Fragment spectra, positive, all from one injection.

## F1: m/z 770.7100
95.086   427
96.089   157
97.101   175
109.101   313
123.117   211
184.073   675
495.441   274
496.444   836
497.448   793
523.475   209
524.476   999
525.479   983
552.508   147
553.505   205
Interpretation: Low-mass fragments fit 123.117 C9H15+, 109.101 C8H13+, 97.101 C7H13+, 95.086 C7H11+. Retention time: 69.8 min.

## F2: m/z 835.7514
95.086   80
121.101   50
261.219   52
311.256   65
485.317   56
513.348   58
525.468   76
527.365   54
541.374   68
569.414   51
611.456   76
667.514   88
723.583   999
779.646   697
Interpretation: Low-mass fragments fit 121.101 C9H13+, 95.086 C7H11+. Retention time: 69.8 min.

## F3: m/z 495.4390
95.086   882 C7H11+
97.101   202 C7H13+
109.101   594 C8H13+
111.117   142 C8H15+
123.117   252 C9H15+
137.132   115 C10H17+
151.148   37 C11H19+
165.163   47 C12H21+
183.174   142 C12H23O+
193.195   47 C14H25+
211.205   242 C14H27O+
239.237   68 C16H31O+
495.441   999 precursor
Interpretation: Tentative composition C31H59O4+. Retention time: 69.8 min.

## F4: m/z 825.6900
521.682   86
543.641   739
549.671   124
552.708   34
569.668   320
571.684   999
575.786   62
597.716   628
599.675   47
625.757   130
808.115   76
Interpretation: The ion is C51H94NaO6+. This scan alone may not settle the call. Retention time: 69.9 min.

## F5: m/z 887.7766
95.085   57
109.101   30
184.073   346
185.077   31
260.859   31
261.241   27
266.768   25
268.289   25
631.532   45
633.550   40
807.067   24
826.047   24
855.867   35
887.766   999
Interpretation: Low-mass fragments fit 109.101 C8H13+, 95.085 C7H11+. Retention time: 69.9 min.

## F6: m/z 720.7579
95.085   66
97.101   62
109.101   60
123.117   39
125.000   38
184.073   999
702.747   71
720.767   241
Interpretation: Low-mass fragments fit 109.101 C8H13+, 97.101 C7H13+, 95.085 C7H11+. Retention time: 69.9 min.

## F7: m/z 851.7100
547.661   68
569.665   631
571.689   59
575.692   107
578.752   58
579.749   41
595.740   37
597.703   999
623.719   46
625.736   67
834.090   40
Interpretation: The ion is C53H96NaO6+. This scan alone may not settle the call. Retention time: 70.0 min.

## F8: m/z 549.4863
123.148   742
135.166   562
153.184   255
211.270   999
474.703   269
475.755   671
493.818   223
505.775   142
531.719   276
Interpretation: The ion is C35H65O4+. This scan alone may not settle the call. Retention time: 70.0 min.

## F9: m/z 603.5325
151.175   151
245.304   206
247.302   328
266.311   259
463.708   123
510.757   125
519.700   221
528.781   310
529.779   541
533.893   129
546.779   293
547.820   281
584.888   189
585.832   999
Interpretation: The ion is C39H71O4+. This scan alone may not settle the call. Retention time: 70.1 min.

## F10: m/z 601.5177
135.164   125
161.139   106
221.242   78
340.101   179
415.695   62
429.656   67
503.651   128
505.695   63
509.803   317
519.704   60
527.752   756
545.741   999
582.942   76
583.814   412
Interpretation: Tentative composition C39H69O4+. This scan alone may not settle the call. Retention time: 70.1 min.

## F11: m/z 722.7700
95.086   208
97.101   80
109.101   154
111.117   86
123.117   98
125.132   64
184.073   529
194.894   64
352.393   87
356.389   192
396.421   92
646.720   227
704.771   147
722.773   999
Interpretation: Low-mass fragments fit 125.132 C9H17+, 123.117 C9H15+, 111.117 C8H15+, 109.101 C8H13+, 97.101 C7H13+, 95.086 C7H11+. Retention time: 70.1 min.

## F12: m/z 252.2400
98.097   40
113.107   32
138.128   78 C9H16N+
140.143   999 C9H18N+
153.139   475 C9H17N2+ (loss of C6H13N)
155.154   59 C9H19N2+ (loss of C6H11N)
180.175   191 C12H22N+ (loss of C3H8N2)
195.185   127 C12H23N2+ (loss of C3H7N)
252.244   428 precursor
Interpretation: C15H30N3+; most likely C15H29N3 as [M+H]+. No structure assigned. Retention time: 70.1 min.

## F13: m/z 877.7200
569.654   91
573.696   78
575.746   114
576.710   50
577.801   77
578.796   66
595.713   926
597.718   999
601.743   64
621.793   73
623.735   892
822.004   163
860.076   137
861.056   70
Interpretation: The ion is C55H98NaO6+. This scan alone may not settle the call. Retention time: 70.2 min.

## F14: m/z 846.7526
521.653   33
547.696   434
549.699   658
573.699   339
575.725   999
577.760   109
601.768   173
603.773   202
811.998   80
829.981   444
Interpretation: The ion is C53H100NO6+. This scan alone may not settle the call. Retention time: 70.2 min.

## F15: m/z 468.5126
282.315   51 C19H40N+
338.378   720 C23H48N+
339.386   32
340.394   333 C23H50N+
356.389   999 C23H50NO+
412.451   54 C27H58NO+ (loss of C4H8)
424.487   40
468.514   513 precursor
Interpretation: C31H66NO+; most likely C31H66NO as [M]+. No structure assigned. Retention time: 70.2 min.

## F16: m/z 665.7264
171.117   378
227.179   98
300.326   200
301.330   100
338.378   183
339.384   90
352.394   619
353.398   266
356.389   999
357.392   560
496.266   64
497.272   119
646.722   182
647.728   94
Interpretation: Low-mass fragments fit 171.117 C13H15+. Retention time: 70.2 min.

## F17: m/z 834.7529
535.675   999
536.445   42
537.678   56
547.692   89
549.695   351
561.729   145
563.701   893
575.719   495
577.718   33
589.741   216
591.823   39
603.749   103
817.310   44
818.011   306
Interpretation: The ion is C52H100NO6+. This scan alone may not settle the call. Retention time: 70.2 min.

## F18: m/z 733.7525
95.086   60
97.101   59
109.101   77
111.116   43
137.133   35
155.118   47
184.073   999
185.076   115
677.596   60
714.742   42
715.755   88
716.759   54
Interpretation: Low-mass fragments fit 109.101 C8H13+, 97.101 C7H13+, 95.086 C7H11+. Retention time: 70.3 min.

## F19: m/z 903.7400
93.070   139 C7H9+
95.086   493 C7H11+
97.101   142 C7H13+
107.086   116 C8H11+
109.101   230 C8H13+
121.101   217 C9H13+
123.117   119 C9H15+
135.117   198 C10H15+
599.502   252
601.518   430
621.484   229
623.499   268
627.536   95
903.739   999 precursor
Interpretation: C57H100NaO6+; most likely C57H100O6 as [M+Na]+. No structure assigned. This scan alone may not settle the call. Retention time: 70.4 min.

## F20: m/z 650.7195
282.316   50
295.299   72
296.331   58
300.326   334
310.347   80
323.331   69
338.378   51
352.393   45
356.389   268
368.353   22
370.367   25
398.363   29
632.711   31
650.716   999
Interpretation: Formula candidates: C44H92NO+ (score 0.50, explains 83%). The first would be C44H91NO as [M+H]+. Assuming C44H92NO+: assigned ions: 632.711 C44H90N+, 356.389 C23H50NO+, 352.393 C24H50N+, 338.378 C23H48N+, 323.331 C22H43O+, 310.347 C21H44N+, 300.326 C19H42NO+, 296.331 C20H42N+, 295.299 C20H39O+, 282.316 C19H40N+. Retention time: 70.4 min.

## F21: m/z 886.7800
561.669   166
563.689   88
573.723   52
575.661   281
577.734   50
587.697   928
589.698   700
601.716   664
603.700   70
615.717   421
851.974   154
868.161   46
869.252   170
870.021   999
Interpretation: The ion is C56H104NO6+. This scan alone may not settle the call. Retention time: 70.5 min.

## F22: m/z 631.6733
95.086   549 C7H11+
97.101   397 C7H13+
99.080   148 C6H11O+
109.101   741 C8H13+
111.117   297 C8H15+
121.101   113 C9H13+
123.117   630 C9H15+
125.132   106 C9H17+
137.132   308 C10H17+
151.148   346 C11H19+
165.163   166 C12H21+
264.268   120
390.409   129
631.679   999 precursor
Interpretation: Tentative composition C44H87O+. Retention time: 70.5 min.

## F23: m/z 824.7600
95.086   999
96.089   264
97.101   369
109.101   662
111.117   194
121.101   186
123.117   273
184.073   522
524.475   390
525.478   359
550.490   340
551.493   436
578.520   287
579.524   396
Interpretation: Low-mass fragments fit 123.117 C9H15+, 121.101 C9H13+, 111.117 C8H15+, 109.101 C8H13+, 97.101 C7H13+, 95.086 C7H11+. Retention time: 70.6 min.

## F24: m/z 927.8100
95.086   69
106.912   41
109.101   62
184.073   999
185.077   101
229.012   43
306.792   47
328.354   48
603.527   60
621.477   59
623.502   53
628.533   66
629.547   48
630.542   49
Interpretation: Low-mass fragments fit 109.101 C8H13+, 95.086 C7H11+. Retention time: 70.6 min.

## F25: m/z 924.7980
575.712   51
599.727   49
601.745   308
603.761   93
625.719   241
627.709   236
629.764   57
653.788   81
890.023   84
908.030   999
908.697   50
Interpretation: Tentative composition C59H106NO6+. Much of the strong signal is not assigned to this ion. Retention time: 70.6 min.

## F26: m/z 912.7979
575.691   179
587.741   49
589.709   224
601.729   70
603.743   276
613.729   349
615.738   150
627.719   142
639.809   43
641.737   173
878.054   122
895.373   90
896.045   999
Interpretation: Tentative composition C58H106NO6+. Retention time: 70.8 min.

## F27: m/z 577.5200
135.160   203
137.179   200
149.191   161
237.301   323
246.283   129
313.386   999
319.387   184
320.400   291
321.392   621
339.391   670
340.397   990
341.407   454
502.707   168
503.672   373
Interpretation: The ion is C37H69O4+. This scan alone may not settle the call. Retention time: 71.0 min.

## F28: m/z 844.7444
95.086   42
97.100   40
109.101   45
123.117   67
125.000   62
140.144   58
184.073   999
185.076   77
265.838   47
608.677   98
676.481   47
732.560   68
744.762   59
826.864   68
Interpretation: Low-mass fragments fit 140.144 C9H18N+, 123.117 C9H15+. Retention time: 71.0 min.

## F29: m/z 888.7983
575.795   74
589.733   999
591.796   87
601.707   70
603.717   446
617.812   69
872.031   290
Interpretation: Tentative composition C56H106NO6+. Retention time: 71.1 min.

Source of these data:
Sample origin: Homo sapiens
Instrument: LTQ Orbitrap Velos
Study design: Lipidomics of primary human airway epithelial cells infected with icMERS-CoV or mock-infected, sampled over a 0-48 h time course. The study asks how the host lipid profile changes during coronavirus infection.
Material: primary human airway epithelial cells
Treatment: icMERS-CoV infection
Time: 48 h
Method: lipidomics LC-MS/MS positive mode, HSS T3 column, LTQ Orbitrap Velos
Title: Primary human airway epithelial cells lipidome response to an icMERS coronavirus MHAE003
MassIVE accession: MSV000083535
